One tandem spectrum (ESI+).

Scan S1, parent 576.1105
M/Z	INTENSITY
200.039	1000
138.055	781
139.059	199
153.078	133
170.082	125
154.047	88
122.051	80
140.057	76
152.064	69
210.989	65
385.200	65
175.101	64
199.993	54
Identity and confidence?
Formula candidates: C23H32BrClN3O7+, score 0.10. Eluted at 2.7 min.

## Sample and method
Organism: Homo sapiens
Mass spectrometer: maXis
Material: plasma
Dataset: S aureus infection biomarkers
Keywords: GNPS, Metabolomics, plasma, human
MassIVE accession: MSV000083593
